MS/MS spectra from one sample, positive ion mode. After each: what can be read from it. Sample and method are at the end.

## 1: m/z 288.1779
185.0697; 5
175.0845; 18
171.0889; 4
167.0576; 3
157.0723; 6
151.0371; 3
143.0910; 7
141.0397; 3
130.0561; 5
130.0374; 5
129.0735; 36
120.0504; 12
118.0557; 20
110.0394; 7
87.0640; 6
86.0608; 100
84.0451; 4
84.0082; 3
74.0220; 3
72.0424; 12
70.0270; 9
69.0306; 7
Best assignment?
Probably not a sample metabolite as such: magnesium adduct ion, MgC11H26N3O4+. It comes off at 2.3 min.

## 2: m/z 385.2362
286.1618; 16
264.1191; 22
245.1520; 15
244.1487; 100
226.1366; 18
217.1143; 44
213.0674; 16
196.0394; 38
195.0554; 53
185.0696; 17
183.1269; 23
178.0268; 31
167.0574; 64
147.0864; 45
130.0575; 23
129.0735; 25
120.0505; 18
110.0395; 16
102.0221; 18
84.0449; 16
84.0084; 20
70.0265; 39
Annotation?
By mass alone: 84.0449 C4H6NO+, 84.0084 C3H2NO2+. Formula: undetermined. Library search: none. It comes off at 2.3 min.

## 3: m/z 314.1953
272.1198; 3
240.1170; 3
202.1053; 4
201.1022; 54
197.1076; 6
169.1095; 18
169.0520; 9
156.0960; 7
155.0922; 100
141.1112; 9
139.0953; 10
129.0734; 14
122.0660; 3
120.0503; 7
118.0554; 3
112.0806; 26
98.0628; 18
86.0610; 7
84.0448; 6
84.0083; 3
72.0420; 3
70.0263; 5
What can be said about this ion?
By mass alone: 155.0922 C6H11N4O+, 84.0448 C4H6NO+. Formula: undetermined. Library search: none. It comes off at 2.5 min.

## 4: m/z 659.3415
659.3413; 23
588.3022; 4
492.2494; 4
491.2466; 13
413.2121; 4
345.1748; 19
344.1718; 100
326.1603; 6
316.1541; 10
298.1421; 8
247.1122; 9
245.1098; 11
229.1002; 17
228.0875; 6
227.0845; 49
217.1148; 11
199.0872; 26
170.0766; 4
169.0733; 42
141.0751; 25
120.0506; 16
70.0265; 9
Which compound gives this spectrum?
Tentative composition C32H47N6O9+. This spectrum alone may not be enough to confirm it. It comes off at 3.0 min.
Possible structures for C32H46N6O9 [M+H]+ (probability): CC(N)C(=O)N1CCCC1C(=O)NC(Cc1ccccc1)C(=O)N1CCCC1C(=O)NC(CCC(=O)O)C(=O)NC(C(=O)O)C(C)C (in silico): 15% | other: 85%

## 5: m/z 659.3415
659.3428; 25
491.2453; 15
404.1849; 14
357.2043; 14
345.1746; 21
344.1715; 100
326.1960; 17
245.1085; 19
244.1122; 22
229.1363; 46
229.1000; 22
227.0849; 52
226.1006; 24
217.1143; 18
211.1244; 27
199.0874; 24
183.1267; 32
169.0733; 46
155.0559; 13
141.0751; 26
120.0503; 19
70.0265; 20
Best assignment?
Tentative composition C32H47N6O9+. This spectrum alone may not be enough to confirm it. It comes off at 3.0 min.
Possible structures for C32H46N6O9 [M+H]+ (probability): CC(N)C(=O)N1CCCC1C(=O)NC(Cc1ccccc1)C(=O)N1CCCC1C(=O)NC(CCC(=O)O)C(=O)NC(C(=O)O)C(C)C (in silico): 17% | other: 83%

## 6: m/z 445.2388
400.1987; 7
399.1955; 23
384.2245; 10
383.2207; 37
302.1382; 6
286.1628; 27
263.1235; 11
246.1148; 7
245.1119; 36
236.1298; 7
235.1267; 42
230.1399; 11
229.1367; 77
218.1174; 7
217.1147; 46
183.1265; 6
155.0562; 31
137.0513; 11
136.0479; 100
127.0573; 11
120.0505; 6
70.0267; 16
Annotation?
Probably not a sample metabolite as such: magnesium adduct ion, MgC17H38N2O8Na+. It comes off at 3.4 min.

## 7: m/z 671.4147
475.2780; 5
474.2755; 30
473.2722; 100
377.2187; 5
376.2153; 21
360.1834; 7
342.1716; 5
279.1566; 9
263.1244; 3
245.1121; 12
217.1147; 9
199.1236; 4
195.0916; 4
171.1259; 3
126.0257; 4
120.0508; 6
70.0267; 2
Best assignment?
Tentative composition C35H55N6O7+. This spectrum alone may not be enough to confirm it. It comes off at 3.4 min.

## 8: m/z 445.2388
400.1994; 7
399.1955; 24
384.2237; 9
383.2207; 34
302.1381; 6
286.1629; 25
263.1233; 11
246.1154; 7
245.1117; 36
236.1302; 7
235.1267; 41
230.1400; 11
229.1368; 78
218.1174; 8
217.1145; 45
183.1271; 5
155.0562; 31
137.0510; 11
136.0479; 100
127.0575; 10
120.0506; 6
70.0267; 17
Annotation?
Probably not a sample metabolite as such: magnesium adduct ion, MgC17H38N2O8Na+. It comes off at 3.4 min.

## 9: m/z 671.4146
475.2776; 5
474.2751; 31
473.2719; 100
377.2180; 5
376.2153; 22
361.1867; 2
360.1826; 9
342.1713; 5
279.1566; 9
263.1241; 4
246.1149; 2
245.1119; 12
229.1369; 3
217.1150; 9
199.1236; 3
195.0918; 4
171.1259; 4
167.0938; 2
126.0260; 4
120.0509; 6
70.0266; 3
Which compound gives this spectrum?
Tentative composition C35H55N6O7+. This spectrum alone may not be enough to confirm it. It comes off at 3.4 min.

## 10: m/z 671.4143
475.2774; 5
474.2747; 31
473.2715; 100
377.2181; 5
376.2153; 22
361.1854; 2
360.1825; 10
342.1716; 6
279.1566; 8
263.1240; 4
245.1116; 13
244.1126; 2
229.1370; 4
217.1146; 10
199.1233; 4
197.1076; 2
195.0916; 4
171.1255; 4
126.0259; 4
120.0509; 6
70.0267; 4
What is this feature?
Tentative composition C35H55N6O7+. This spectrum alone may not be enough to confirm it. It comes off at 3.4 min.

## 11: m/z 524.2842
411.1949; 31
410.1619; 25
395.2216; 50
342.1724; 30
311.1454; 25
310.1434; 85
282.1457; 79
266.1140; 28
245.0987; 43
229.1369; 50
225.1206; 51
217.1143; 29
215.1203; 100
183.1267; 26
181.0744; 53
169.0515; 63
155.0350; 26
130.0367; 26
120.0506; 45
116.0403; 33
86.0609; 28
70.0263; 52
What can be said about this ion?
Formula: undetermined. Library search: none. It comes off at 3.5 min.

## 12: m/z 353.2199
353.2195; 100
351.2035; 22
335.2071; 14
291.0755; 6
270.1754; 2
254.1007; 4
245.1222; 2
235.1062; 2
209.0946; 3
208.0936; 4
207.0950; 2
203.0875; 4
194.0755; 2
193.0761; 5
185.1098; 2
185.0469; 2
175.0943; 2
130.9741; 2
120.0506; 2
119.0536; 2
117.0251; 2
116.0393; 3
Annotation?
Candidate ion formulas, none certain: C17H29N4O4+ (score 0.21, explains 37%). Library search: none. It comes off at 4.1 min.

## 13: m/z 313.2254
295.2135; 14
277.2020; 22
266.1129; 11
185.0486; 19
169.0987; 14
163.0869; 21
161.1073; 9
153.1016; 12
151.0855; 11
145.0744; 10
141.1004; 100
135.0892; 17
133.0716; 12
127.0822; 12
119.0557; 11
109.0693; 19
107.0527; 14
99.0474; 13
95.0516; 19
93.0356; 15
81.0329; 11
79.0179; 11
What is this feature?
Neutral losses: H2O to 295.2135. By mass alone: 161.1073 C10H13N2+, 79.0179 C5H3O+. Formula: undetermined. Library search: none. It comes off at 4.1 min.

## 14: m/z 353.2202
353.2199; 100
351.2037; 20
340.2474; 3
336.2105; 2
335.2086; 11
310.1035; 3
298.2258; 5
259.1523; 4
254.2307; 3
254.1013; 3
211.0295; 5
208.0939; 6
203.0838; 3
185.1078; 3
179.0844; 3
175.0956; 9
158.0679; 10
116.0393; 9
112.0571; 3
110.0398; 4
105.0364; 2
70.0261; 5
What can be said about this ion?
Neutral losses: H2O to 335.2086. Formula: undetermined. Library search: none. It comes off at 4.1 min.

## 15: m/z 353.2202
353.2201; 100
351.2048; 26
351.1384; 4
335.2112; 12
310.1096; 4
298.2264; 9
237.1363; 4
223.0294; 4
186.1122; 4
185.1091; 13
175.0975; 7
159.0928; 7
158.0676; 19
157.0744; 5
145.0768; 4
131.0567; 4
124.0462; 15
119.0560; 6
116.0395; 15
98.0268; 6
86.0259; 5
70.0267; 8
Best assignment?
Formula: undetermined. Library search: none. It comes off at 4.1 min.

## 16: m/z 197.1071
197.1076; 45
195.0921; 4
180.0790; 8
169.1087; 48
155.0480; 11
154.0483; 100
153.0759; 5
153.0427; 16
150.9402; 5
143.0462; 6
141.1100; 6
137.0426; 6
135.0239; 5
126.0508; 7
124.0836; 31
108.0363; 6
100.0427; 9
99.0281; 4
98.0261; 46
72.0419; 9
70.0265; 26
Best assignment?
Formula: undetermined. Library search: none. It comes off at 4.2 min.

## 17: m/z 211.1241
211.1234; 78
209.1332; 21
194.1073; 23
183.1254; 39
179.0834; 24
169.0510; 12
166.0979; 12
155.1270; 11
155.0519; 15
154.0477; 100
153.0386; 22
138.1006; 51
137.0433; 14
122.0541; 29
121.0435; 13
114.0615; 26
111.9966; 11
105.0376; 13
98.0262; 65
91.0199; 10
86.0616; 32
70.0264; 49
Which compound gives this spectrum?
Formula: undetermined. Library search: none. It comes off at 4.3 min.

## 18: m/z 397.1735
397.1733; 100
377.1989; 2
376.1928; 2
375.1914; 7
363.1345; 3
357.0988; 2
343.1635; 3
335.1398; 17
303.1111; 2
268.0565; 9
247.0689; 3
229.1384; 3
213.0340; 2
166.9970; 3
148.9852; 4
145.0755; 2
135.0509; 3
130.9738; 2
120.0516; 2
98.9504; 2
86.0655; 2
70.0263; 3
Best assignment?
Tentative composition C20H26N2NaO5+. This scan alone may not settle the call. It comes off at 4.6 min.

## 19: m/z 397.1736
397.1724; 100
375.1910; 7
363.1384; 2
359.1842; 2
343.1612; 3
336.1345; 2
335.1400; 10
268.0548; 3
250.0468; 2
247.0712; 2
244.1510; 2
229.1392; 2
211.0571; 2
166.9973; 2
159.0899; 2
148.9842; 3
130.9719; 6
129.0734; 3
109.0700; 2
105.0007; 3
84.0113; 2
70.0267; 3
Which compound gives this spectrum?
Tentative composition C20H26N2NaO5+. This scan alone may not settle the call. It comes off at 4.6 min.

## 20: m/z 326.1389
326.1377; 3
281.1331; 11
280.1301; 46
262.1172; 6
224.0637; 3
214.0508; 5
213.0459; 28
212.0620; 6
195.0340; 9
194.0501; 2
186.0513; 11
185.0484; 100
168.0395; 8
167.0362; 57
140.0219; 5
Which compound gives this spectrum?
Ion C19H20NO4+, likely [M+H]+ of C19H19NO4; structure open. It comes off at 4.6 min.

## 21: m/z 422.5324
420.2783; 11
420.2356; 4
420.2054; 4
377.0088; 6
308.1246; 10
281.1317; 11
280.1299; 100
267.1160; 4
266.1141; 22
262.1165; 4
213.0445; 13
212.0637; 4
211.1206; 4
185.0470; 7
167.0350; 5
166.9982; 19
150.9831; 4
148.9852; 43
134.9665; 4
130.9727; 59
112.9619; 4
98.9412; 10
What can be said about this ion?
Reads as inorganic or metal-containing ion. This scan alone may not settle the call. It comes off at 4.7 min.

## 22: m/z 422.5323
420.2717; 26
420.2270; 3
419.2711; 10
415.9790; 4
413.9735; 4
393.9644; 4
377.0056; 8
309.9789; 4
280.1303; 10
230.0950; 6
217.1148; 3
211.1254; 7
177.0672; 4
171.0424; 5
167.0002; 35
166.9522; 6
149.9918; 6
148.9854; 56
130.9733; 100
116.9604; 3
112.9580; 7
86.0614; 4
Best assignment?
Reads as inorganic or metal-containing ion. It comes off at 4.7 min.

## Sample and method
Source given for the study: Skin microbe isolates
Instrument: impact HD
Study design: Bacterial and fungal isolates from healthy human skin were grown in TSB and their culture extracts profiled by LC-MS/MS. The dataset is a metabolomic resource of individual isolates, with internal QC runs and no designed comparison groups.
Setting: human skin isolate
Material: culture extract of skin isolate
Extract: SPE HLB, 100% MeOH elution
Medium: TSB
Study: Human Skin Microbiome Isolates
